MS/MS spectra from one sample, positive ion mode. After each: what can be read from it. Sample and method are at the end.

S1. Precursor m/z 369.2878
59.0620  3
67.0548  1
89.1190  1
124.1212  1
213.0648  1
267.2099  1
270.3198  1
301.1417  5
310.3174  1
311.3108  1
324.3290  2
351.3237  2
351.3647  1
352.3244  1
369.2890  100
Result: Best ion formula, uncertain: C20H43NaO2P+. This ion alone may not settle the call. Elutes at 196 s.

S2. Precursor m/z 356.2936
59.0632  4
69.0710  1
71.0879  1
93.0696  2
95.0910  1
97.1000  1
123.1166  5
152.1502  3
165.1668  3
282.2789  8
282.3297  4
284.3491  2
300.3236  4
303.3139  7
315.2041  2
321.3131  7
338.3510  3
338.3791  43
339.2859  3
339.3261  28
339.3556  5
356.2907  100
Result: The ion is C22H39NNaO+. This ion alone may not settle the call. Elutes at 195 s.

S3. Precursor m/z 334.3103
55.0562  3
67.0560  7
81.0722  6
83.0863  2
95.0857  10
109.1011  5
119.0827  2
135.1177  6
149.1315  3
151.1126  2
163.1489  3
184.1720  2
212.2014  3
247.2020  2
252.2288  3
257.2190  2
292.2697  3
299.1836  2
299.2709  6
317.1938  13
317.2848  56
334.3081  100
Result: Neutral losses: NH3 to 317.2848. Ranked ion formulas (unconfirmed): C22H40NO+, score 0.86. If right, neutral C22H39NO, [M+H]+. Under C22H40NO+: peaks explained: 317.2848 C22H37O+, 212.2014 C13H26NO+, 163.1489 C12H19+, 135.1177 C10H15+, 109.1011 C8H13+, 95.0857 C7H11+, 83.0863 C6H11+. Elutes at 195 s.

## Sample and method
Sample origin: Mus musculus
Study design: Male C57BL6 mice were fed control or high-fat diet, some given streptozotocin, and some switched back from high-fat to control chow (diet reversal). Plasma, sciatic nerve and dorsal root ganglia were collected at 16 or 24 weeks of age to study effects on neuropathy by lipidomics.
Material: dorsal root ganglia
Time: 16 weeks of age
Treatment: high-fat diet
Strain: C57BL/6
Title: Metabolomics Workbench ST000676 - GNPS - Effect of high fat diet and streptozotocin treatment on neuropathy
